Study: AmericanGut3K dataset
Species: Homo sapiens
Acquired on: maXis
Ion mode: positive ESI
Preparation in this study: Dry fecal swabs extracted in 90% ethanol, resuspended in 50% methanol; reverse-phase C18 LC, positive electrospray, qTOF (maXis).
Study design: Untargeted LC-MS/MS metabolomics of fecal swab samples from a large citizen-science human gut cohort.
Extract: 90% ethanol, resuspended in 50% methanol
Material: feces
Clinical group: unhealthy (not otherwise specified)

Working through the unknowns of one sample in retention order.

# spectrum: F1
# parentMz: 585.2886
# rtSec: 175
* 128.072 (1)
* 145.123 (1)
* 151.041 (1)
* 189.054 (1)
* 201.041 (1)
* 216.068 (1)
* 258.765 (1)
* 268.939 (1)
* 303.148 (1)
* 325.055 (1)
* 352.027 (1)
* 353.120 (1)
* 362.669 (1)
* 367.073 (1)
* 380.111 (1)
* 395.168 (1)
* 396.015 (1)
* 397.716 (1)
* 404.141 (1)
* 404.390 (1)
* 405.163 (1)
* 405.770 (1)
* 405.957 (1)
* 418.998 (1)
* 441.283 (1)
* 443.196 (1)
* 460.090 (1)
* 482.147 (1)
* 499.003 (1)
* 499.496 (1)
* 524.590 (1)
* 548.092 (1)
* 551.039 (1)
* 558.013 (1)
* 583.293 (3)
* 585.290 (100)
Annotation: Ion formula probably C24H50KO13+. A better scan would help confirm this.

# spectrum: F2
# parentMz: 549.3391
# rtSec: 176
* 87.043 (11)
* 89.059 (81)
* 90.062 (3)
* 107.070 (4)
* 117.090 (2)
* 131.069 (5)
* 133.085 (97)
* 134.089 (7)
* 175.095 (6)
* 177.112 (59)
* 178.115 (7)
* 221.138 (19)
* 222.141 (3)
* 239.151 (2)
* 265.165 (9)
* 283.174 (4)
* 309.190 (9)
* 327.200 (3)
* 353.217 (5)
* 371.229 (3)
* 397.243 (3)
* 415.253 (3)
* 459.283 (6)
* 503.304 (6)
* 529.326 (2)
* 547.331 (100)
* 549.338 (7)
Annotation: Small ions: 89.059 C4H9O2+, 87.043 C4H7O2+.

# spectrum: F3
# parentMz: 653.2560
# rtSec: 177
* 179.059 (2)
* 207.058 (6)
* 235.050 (6)
* 236.051 (2)
* 263.044 (26)
* 291.040 (38)
* 292.042 (15)
* 293.054 (2)
* 301.993 (2)
* 309.003 (7)
* 309.051 (100)
* 310.052 (21)
* 311.063 (9)
* 327.062 (12) C19H12NaO4+
* 426.294 (2)
* 481.098 (2)
* 510.516 (2)
* 573.188 (3)
* 618.224 (2)
* 635.242 (6) C33H40NaO11+
* 636.244 (2)
* 637.297 (2)
* 637.834 (2)
* 653.257 (80) C33H42NaO12+ (precursor)
Annotation: Ion formula probably C33H42NaO12+.

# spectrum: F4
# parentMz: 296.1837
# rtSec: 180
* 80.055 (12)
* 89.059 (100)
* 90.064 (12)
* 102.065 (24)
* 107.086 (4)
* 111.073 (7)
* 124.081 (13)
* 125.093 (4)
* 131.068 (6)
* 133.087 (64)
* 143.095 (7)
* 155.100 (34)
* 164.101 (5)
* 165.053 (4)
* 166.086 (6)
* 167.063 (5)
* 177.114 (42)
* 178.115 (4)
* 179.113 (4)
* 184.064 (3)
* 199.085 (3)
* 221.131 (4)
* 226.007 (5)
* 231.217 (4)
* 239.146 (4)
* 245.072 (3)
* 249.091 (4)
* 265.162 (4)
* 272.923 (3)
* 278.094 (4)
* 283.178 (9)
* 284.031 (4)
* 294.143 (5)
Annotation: Ion formula probably C16H26NO4+. A better scan would help confirm this.

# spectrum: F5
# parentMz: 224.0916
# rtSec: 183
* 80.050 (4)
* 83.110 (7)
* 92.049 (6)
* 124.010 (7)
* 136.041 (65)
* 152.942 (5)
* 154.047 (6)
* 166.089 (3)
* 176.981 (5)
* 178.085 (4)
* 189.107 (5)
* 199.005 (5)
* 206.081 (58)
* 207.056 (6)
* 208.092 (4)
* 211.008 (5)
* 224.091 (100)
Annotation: Likely formula C11H13NO4 ([M+H]+, ion C11H14NO4+).

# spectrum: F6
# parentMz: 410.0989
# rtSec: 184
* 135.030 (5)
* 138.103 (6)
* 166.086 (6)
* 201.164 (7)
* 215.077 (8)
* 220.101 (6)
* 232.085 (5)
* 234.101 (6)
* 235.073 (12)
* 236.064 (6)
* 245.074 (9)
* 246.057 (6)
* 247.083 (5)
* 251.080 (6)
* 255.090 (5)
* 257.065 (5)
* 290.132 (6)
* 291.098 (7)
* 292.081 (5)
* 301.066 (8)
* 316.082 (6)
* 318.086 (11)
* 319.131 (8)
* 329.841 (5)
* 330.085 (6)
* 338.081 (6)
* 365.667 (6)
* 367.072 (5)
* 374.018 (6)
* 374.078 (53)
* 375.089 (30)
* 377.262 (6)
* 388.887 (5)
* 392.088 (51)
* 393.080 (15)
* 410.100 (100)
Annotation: The ion is C20H16N3O7+. A better scan would help confirm this.

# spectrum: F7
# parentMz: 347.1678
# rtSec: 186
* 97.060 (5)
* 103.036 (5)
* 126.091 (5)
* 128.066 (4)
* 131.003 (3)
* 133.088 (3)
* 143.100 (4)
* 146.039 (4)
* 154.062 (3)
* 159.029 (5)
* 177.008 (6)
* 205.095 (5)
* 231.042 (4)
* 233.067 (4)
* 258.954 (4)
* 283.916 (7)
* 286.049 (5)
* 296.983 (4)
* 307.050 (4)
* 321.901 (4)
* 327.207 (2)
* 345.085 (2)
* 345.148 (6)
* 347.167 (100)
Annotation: Ion formula probably C16H27O8+. A better scan would help confirm this.

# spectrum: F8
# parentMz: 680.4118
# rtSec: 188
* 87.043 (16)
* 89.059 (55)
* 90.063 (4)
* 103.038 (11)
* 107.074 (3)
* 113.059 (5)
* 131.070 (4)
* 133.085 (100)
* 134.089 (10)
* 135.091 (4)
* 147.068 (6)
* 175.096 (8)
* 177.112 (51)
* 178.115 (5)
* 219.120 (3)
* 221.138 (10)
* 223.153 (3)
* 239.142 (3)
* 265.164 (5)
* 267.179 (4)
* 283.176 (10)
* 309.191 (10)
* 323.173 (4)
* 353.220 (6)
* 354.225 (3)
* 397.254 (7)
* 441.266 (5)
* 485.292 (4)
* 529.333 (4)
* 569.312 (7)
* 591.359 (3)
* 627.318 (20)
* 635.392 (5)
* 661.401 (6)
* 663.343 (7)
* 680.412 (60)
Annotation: Small ions: 89.059 C4H9O2+, 87.043 C4H7O2+.

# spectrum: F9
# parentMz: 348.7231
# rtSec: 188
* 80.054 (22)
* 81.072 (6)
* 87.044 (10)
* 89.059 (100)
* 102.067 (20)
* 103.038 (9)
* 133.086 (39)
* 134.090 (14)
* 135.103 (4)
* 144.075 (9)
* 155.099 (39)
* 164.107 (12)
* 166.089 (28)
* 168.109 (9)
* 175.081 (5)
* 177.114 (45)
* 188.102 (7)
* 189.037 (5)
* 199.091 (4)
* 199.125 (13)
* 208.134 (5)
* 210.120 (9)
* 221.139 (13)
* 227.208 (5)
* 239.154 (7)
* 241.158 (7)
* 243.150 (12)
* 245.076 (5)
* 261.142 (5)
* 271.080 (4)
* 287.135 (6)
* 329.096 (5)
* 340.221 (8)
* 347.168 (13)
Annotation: Small ions: 103.038 C4H7O3+, 89.059 C4H9O2+, 87.044 C4H7O2+.

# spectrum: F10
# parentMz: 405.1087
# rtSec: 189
* 164.980 (3)
* 207.041 (4)
* 209.036 (5)
* 221.144 (4)
* 228.966 (4)
* 233.086 (5)
* 235.046 (8)
* 235.998 (3)
* 252.923 (3)
* 263.047 (12)
* 268.099 (8)
* 279.148 (4)
* 284.055 (5) C15H10NO5+
* 285.106 (6)
* 292.043 (6)
* 297.097 (5)
* 299.020 (4)
* 309.051 (16) C16H9N2O5+
* 310.047 (6)
* 313.102 (8)
* 324.096 (5)
* 325.100 (10)
* 327.077 (4) C20H11N2O3+
* 327.969 (3)
* 329.954 (3)
* 331.030 (5)
* 341.089 (8)
* 360.111 (4)
* 369.086 (35) C22H13N2O4+
* 369.331 (3)
* 370.089 (11)
* 387.096 (100) C22H15N2O5+
* 388.095 (18)
* 395.152 (7)
* 395.655 (7)
* 405.110 (52) C22H17N2O6+ (precursor)
Annotation: Ion formula probably C22H17N2O6+.
Ranked candidates for C22H16N2O6 [M+H]+: O=C(O)c1ccc(N=Cc2ccc(C=Nc3ccc(C(=O)O)c(O)c3)cc2)cc1O, p=14%; O=C(O)c1cc(N=Cc2ccc(C=Nc3ccc(O)c(C(=O)O)c3)cc2)ccc1O, p=10%; none of these, p=76%

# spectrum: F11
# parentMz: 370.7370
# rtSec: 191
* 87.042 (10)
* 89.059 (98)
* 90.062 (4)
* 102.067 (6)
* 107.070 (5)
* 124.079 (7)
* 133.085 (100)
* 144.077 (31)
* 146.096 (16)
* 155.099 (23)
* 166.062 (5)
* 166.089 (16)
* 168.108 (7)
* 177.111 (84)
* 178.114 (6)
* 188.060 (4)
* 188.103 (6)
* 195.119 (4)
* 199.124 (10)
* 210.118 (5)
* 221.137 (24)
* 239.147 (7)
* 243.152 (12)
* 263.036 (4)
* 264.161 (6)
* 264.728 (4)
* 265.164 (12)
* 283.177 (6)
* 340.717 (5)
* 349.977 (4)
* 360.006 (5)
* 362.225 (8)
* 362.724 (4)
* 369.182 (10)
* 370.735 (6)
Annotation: Small ions: 146.096 C10H12N+, 89.059 C4H9O2+.

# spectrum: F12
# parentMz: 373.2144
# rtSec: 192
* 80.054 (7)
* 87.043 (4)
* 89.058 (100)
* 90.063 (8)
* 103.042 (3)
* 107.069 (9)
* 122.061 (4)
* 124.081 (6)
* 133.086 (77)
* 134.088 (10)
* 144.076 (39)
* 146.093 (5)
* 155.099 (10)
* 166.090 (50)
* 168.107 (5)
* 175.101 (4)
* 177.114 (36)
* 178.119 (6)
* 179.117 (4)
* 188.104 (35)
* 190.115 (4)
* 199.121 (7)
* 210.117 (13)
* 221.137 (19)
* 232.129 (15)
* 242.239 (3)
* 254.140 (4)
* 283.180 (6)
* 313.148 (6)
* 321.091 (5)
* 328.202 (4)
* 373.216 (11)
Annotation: Likely magnesium adduct ion: MgC11H33N4O8+.

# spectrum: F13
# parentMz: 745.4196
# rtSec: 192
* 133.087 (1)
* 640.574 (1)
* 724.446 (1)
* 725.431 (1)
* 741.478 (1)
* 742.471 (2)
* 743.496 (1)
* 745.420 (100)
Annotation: Ion formula probably C32H66NaO17+. A better scan would help confirm this.

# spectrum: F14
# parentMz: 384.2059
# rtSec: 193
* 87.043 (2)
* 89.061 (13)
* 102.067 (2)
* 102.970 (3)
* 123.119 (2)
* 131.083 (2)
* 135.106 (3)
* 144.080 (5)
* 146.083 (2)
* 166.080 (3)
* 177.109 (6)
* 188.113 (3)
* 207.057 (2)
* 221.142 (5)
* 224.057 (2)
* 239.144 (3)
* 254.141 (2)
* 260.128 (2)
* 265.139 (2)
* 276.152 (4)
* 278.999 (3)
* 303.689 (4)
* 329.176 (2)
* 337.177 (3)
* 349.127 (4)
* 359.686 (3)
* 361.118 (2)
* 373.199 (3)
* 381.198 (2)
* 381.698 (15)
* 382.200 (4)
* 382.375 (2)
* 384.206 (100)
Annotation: Small ions: 144.080 C10H10N+, 87.043 C4H7O2+.

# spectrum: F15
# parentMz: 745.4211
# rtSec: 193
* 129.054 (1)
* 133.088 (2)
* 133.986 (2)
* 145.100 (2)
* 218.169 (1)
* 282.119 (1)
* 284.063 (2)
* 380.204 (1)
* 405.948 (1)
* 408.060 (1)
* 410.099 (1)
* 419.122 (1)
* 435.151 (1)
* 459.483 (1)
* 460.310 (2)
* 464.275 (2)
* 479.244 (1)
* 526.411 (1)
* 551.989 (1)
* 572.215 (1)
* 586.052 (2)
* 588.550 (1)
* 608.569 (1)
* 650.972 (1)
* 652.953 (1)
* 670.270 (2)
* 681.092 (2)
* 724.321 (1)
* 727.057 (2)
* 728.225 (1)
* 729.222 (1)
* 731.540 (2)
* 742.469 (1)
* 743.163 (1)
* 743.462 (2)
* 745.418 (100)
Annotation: Ion formula probably C32H66NaO17+. A better scan would help confirm this.

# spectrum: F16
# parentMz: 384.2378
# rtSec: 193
* 80.054 (16)
* 87.044 (12) C4H7O2+
* 89.059 (96) C4H9O2+
* 90.065 (5)
* 102.066 (29)
* 111.072 (5)
* 124.081 (26)
* 133.085 (100) C6H13O3+
* 134.096 (5) C9H12N+
* 146.094 (19)
* 155.099 (20)
* 177.111 (48) C8H17O4+
* 182.049 (3)
* 186.109 (3)
* 188.111 (6)
* 199.126 (18)
* 210.121 (6)
* 221.138 (17) C10H21O5+
* 237.066 (6)
* 243.150 (9)
* 265.180 (4)
* 305.131 (5)
* 311.869 (4)
* 321.990 (3)
* 339.671 (3)
* 347.215 (3)
* 349.122 (10)
* 365.097 (4)
* 367.129 (33)
* 371.094 (4)
* 371.218 (4)
* 381.693 (5)
* 382.187 (4)
Annotation: Ion formula probably C20H34NO6+. A better scan would help confirm this.
